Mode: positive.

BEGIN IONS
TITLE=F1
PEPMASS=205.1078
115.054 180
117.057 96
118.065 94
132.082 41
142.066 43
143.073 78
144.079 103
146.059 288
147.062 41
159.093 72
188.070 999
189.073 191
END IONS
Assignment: Best ion formula, uncertain: C10H13N4O+. This ion alone may not settle the call. Observed at 47 s.

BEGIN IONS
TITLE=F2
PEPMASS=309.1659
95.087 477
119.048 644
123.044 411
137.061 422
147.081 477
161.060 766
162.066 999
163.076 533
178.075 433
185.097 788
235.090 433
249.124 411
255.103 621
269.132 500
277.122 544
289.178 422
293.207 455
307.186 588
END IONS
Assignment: Best ion formula, uncertain: C15H26NaO5+. The call may need more than this one scan. Observed at 285 s.

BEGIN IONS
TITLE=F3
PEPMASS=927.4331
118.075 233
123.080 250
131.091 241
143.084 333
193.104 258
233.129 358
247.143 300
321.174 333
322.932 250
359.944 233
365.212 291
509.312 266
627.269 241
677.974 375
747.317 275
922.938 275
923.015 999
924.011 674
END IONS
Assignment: Best ion formula, uncertain: C47H68NaO17+. (p = 0.55). Observed at 313 s.
Structure candidates for C47H68O17 [M+Na]+, most likely first: Bryostatin, CCCC=CC=CC(=O)OC1C(=CC(=O)OC)CC2CC(C(C)O)OC(=O)CC(O)CC3CC(OC(C)=O)C(C)(C)C(O)(CC4CC(=CC(=O)OC)CC(C=CC(C)(C)C1(O)O2)O4)O3 0.46; none of these 0.54
Peak formulas, by exact mass: 193.104 = C8H17O5+; 123.080 = C8H11O+

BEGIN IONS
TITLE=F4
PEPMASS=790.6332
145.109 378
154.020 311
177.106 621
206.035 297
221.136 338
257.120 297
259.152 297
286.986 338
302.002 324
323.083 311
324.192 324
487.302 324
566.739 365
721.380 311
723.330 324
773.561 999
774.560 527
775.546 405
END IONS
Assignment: Best ion formula, uncertain: C44H89NO8P+. A better scan would help confirm this. Observed at 391 s.

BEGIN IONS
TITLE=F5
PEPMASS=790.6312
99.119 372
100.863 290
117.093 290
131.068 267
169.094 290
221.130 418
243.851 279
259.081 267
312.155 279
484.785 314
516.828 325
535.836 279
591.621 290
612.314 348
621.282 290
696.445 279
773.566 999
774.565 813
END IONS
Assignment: Best ion formula, uncertain: C44H89NO8P+. A better scan would help confirm this. Observed at 393 s.

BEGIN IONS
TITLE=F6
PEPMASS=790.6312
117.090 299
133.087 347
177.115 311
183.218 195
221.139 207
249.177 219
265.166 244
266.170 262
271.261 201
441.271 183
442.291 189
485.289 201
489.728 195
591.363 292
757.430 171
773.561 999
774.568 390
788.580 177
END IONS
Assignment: Best ion formula, uncertain: C44H89NO8P+. Observed at 394 s.

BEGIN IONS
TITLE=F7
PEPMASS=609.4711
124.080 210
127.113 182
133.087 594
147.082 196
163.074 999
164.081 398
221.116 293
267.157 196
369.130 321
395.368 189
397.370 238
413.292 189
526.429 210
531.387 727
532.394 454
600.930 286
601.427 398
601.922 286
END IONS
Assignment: Best ion formula, uncertain: C34H66NaO7+. This ion alone may not settle the call. Observed at 422 s.

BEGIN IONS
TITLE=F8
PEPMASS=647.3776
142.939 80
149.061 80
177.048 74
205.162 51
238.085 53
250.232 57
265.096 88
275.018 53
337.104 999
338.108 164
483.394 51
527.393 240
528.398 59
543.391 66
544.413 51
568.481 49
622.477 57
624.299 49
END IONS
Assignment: Best ion formula, uncertain: C34H56NaO10+. (p = 0.58). Observed at 454 s.
Peak formulas, by exact mass: 543.391 = C30H55O8+

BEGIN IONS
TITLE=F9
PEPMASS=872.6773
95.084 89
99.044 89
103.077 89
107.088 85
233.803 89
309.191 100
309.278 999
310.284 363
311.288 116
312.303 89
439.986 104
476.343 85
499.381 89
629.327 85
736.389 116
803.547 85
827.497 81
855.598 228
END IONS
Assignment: Best ion formula, uncertain: C49H95NO9P+. This ion alone may not settle the call. (p = 0.54). Observed at 456 s.
Peak formulas, by exact mass: 309.278 = C20H37O2+; 99.044 = C5H7O2+; 95.084 = C7H11+

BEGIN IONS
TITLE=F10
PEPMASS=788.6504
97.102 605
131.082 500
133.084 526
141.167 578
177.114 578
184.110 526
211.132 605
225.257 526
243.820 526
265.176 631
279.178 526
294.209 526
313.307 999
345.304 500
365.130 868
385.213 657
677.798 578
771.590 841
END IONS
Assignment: Best ion formula, uncertain: C45H91NO7P+. (p = 0.53). Observed at 471 s.
Peak formulas, by exact mass: 313.307 = C20H41O2+; 265.176 = C16H25O3+; 225.257 = C16H33+; 211.132 = C12H19O3+; 97.102 = C7H13+

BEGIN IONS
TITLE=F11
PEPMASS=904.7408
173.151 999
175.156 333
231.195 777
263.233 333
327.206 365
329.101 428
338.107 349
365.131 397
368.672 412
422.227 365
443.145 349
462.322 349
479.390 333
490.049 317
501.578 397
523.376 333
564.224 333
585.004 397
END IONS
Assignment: Best ion formula, uncertain: C58H98NO6+. (p = 0.75). Observed at 474 s.
Peak formulas, by exact mass: 523.376 = C34H51O4+; 479.390 = C33H51O2+; 462.322 = C27H44NO5+; 422.227 = C26H32NO4+; 329.101 = C18H17O6+; 327.206 = C25H27+; 263.233 = C18H31O+; 231.195 = C13H27O3+; 173.151 = C10H21O2+

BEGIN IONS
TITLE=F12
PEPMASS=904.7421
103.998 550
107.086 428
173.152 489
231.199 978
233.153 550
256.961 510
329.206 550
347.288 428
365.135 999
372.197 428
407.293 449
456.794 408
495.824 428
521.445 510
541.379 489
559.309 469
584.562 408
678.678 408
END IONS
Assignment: Best ion formula, uncertain: C58H98NO6+. (p = 0.75). Observed at 475 s.
Peak formulas, by exact mass: 678.678 = C44H88NO3+; 584.562 = C36H74NO4+; 407.293 = C28H39O2+; 372.197 = C25H26NO2+; 365.135 = C22H21O5+; 329.206 = C21H29O3+; 233.153 = C15H21O2+; 173.152 = C10H21O2+; 107.086 = C8H11+

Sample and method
Sample origin: Homo sapiens
MS platform: maXis
Preparation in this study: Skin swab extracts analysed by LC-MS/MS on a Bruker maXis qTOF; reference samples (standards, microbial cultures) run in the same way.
Sample: material: skin swab
Project: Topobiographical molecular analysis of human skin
